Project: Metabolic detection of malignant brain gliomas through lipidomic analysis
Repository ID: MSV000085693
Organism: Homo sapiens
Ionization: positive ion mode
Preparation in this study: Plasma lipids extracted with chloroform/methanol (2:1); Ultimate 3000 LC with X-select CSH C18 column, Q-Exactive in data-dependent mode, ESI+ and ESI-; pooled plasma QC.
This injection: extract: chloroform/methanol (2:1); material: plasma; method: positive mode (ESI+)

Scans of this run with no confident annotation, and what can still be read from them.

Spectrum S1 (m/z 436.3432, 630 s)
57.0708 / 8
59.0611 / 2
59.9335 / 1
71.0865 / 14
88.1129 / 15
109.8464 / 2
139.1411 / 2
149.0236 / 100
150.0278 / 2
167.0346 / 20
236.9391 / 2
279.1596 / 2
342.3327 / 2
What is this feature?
Fragments: 167.0346 C8H7O4+, 149.0236 C8H5O3+, 71.0865 C5H11+, 57.0708 C4H9+. Ion C26H46NO4+, likely [M+NH4]+ of C26H42O4; structure open.
Structure candidates for C26H42O4 [M+NH4]+, most likely first: 11% Dinonyl phthalate, CCCCCCCCCOC(=O)c1ccccc1C(=O)OCCCCCCCCC; 5% Octyl decyl phthalate, CCCCCCCCCCOC(=O)c1ccccc1C(=O)OCCCCCCCC; 4% 1-O-heptyl 2-O-undecyl benzene-1,2-dicarboxylate, CCCCCCCCCCCOC(=O)c1ccccc1C(=O)OCCCCCCC; 3% bis(2-ethylheptyl) benzene-1,2-dicarboxylate, CCCCCC(CC)COC(=O)c1ccccc1C(=O)OCC(CC)CCCCC; 77% not listed

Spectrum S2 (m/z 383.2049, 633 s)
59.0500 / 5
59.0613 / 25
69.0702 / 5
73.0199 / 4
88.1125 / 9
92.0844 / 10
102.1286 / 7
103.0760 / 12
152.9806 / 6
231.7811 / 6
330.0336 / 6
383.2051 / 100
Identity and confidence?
By mass alone: 103.0760 C5H11O2+, 102.1286 C6H16N+, 88.1125 C5H14N+, 59.0613 C2H7N2+, 59.0500 C3H7O+. Formula: undetermined. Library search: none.

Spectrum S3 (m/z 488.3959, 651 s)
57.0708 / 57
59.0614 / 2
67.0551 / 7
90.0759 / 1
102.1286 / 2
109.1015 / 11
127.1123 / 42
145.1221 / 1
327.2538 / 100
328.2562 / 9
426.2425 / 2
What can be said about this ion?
Fragments: 327.2538 C19H35O4+, 57.0708 C4H9+. Tentative composition C27H54NO6+.

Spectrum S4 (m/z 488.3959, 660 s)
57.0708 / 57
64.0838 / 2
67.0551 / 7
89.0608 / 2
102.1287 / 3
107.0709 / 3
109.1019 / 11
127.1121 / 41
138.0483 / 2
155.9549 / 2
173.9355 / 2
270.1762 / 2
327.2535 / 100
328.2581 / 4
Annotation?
Fragment formulas: 327.2535 C19H35O4+, 127.1121 C8H15O+, 57.0708 C4H9+. Tentative composition C27H54NO6+.

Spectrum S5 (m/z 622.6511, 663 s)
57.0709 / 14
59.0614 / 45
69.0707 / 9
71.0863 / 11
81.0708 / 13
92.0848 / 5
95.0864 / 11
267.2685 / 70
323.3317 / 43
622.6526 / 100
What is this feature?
Fragments: 323.3317 C22H43O+, 57.0709 C4H9+. Tentative composition C41H84NO2+.

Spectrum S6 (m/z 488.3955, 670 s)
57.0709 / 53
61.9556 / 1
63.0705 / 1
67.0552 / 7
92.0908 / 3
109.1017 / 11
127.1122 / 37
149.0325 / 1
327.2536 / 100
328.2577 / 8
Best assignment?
Main product ions: 327.2536 C19H35O4+, 127.1122 C8H15O+, 109.1017 C8H13+, 57.0709 C4H9+. Tentative composition C27H54NO6+.

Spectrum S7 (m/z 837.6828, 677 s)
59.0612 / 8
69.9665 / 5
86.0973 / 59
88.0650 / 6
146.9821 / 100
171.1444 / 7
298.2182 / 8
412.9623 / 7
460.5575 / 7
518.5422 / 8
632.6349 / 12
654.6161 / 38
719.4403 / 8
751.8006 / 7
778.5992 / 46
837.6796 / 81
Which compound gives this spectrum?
By mass alone: 86.0973 C5H12N+, 59.0612 C2H7N2+. Formula: undetermined. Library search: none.

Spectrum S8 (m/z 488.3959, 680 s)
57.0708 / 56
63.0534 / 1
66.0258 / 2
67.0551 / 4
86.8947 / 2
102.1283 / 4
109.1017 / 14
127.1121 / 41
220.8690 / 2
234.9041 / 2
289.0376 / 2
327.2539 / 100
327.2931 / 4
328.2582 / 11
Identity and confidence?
Tentative composition C27H54NO6+.
